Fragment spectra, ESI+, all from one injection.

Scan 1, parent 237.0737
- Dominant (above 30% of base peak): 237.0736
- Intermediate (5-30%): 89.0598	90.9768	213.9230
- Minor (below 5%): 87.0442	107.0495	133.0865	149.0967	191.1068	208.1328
Ion formula C10H14NaO5+; adduct and structure open. This ion alone may not settle the call. tR 1.6 min.

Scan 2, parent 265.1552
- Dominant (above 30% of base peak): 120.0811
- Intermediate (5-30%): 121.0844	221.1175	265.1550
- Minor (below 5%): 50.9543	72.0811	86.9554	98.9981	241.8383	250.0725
[M+H]+ of C14H20N2O3; a weak lead is Phenylalanylvaline, CC(C)C(NC(=O)C(N)Cc1ccccc1)C(=O)O or something close to it. Confidence 0.63. tR 1.5 min.
Chance of each structure for C14H20N2O3 [M+H]+: Phenylalanylvaline, CC(C)C(NC(=O)C(N)Cc1ccccc1)C(=O)O: 0.49 | other: 0.51
Peak formulas, by exact mass: 265.1550 = C14H21N2O3+ (precursor) | 221.1175 = C13H17O3+ (loss of CH4N2) | 120.0811 = C8H10N+ | 72.0811 = C4H10N+

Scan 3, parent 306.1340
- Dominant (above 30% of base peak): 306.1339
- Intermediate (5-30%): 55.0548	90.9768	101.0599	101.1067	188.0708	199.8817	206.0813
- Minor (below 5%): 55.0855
Best ion formula, uncertain: C16H20NO5+. Confidence 0.74. tR 1.5 min.
Peak formulas, by exact mass: 306.1339 = C16H20NO5+ (precursor) | 206.0813 = C11H12NO3+ | 188.0708 = C11H10NO2+ | 101.0599 = C5H9O2+ | 55.0548 = C4H7+

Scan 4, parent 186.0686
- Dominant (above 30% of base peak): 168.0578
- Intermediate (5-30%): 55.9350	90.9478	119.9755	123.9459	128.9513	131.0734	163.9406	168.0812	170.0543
Ion C9H13ClNO+, likely [M+H]+ of C9H12ClNO; structure open. Much of the strong signal is not assigned to this ion. tR 2.1 min.

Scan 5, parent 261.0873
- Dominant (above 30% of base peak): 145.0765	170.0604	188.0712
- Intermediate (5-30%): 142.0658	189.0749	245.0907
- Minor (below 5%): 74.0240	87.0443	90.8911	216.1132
Likely O=C(O)C1Cc2c([nH]c3ccccc23)C(C(=O)O)N1 (C13H12N2O4, [M+H]+). Confidence 0.72. tR 2.1 min.
Chance of each structure for C13H12N2O4 [M+H]+: O=C(O)C1Cc2c([nH]c3ccccc23)C(C(=O)O)N1: 0.72 | other: 0.28
Peak formulas, by exact mass: 188.0712 = C11H10NO2+ (loss of C2H3NO2) | 170.0604 = C11H8NO+ (loss of C2H5NO3) | 145.0765 = C9H9N2+ | 142.0658 = C10H8N+ | 87.0443 = C4H7O2+ | 74.0240 = C2H4NO2+

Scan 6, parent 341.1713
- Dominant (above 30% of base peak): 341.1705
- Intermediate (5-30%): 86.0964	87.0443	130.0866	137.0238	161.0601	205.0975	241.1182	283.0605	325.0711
Ion C16H25N2O6+, likely [M+H]+ of C16H24N2O6; structure open. A better scan would help confirm this. Confidence 0.87. tR 2.2 min.
Chance of each structure for C16H24N2O6 [M+H]+: Miridesap, O=C(O)C1CCCN1C(=O)CCCCC(=O)N1CCCC1C(=O)O: 0.21 | CC(C(=O)N1CCCC1C(=O)O)C(C)C(=O)N1CCCC1C(=O)O: 0.05 | other: 0.74
Peak formulas, by exact mass: 341.1705 = C16H25N2O6+ (precursor) | 241.1182 = C11H17N2O4+ | 205.0975 = C11H13N2O2+ | 161.0601 = C10H9O2+ | 137.0238 = C7H5O3+ | 130.0866 = C6H12NO2+ | 87.0443 = C4H7O2+ | 86.0964 = C5H12N+

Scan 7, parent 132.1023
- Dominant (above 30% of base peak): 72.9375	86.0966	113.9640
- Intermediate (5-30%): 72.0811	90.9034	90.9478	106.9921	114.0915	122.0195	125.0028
Ion C6H14NO2+, likely [M+H]+ of C6H13NO2; structure open. Much of the strong signal is not assigned to this ion. tR 1.3 min.

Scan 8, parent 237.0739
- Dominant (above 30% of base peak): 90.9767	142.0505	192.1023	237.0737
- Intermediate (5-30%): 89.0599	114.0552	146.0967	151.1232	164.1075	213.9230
Best ion formula, uncertain: C10H14NaO5+. This ion alone may not settle the call. tR 1.1 min.

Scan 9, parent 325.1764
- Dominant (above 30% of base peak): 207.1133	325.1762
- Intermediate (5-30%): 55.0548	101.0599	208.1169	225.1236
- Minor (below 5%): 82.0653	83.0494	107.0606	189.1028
Best ion formula, uncertain: C16H25N2O5+. This ion alone may not settle the call. Confidence 0.53. tR 2.0 min.
Peak formulas, by exact mass: 325.1762 = C16H25N2O5+ (precursor) | 225.1236 = C11H17N2O3+ | 207.1133 = C11H15N2O2+ | 189.1028 = C11H13N2O+ | 107.0606 = C6H7N2+ | 101.0599 = C5H9O2+ | 55.0548 = C4H7+

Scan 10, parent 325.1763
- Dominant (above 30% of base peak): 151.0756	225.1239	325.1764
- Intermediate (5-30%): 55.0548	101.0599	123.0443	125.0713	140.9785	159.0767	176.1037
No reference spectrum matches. Candidate ion formulas, none certain: C16H25N2O5+ (score 0.82, explains 77%). Top candidate: [M+H]+ of C16H24N2O5. Assuming C16H25N2O5+: main product ions: 225.1239 C11H17N2O3+, 159.0767 C6H11N2O3+, 151.0756 C9H11O2+, 125.0713 C6H9N2O+, 123.0443 C7H7O2+, 101.0599 C5H9O2+, 55.0548 C4H7+. tR 1.2 min.

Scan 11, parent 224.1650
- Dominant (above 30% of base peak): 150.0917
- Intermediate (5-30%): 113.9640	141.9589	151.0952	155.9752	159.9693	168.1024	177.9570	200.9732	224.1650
Ion C13H22NO2+, likely [M+H]+ of C13H21NO2; structure open. tR 2.1 min.

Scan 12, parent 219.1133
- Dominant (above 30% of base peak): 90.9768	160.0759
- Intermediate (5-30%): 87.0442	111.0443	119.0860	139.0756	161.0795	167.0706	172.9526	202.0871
Likely N-Acetylserotonin, CC(=O)NCCc1c[nH]c2ccc(O)cc12 or a close isomer (C12H14N2O2, [M+H]+). Class: Indoles and derivatives. Confidence 0.77. tR 2.0 min.
Chance of each structure for C12H14N2O2 [M+H]+: N-Acetylserotonin, CC(=O)NCCc1c[nH]c2ccc(O)cc12: 0.35 | other: 0.65
Peak formulas, by exact mass: 202.0871 = C12H12NO2+ (loss of NH3) | 160.0759 = C10H10NO+ (loss of C2H5NO) | 139.0756 = C8H11O2+ (loss of C4H4N2) | 119.0860 = C9H11+ | 111.0443 = C6H7O2+ | 87.0442 = C4H7O2+

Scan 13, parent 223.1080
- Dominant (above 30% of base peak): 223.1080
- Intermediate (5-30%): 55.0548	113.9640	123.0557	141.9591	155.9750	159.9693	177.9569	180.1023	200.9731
[M]+ of C11H15N2O3; best candidate, uncertain: 5-(3-carbamoylpyridin-1-ium-1-yl)pentanoic acid, NC(=O)c1ccc[n+](CCCCC(=O)O)c1. Confidence 0.50. tR 2.0 min.
Chance of each structure for C11H15N2O3 [M]+: 5-(3-carbamoylpyridin-1-ium-1-yl)pentanoic acid, NC(=O)c1ccc[n+](CCCCC(=O)O)c1: 0.50 | 5-(4-carbamoylpyridin-1-ium-1-yl)pentanoic acid, NC(=O)c1cc[n+](CCCCC(=O)O)cc1: 0.06 | other: 0.44
Peak formulas, by exact mass: 223.1080 = C11H15N2O3+ (precursor) | 180.1023 = C10H14NO2+ (loss of HNCO) | 123.0557 = C6H7N2O+ | 55.0548 = C4H7+

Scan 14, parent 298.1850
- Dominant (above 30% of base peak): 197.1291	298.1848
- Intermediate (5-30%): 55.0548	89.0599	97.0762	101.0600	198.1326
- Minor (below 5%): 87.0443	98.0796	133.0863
Best ion formula, uncertain: C15H25N2O4+. The selected precursor is its M+1 isotope peak. Confidence 0.77. tR 2.1 min.

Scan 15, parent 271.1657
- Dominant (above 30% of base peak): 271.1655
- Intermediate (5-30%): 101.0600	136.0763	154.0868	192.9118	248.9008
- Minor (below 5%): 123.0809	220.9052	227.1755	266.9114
Ion C13H23N2O4+, likely [M+H]+ of C13H22N2O4; structure open. A better scan would help confirm this. Confidence 0.73. tR 2.0 min.
Peak formulas, by exact mass: 271.1655 = C13H23N2O4+ (precursor) | 227.1755 = C12H23N2O2+ (loss of CO2) | 154.0868 = C8H12NO2+ | 136.0763 = C8H10NO+ | 123.0809 = C8H11O+ | 101.0600 = C5H9O2+

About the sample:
Source: Homo sapiens
Instrument: Q Exactive
Study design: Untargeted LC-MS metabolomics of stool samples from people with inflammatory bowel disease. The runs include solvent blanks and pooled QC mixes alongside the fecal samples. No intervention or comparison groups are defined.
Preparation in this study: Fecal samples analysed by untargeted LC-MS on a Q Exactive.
Material: feces
Clinical group: inflammatory bowel disease
Title: IBD Stool Samples Metabolomics
Repository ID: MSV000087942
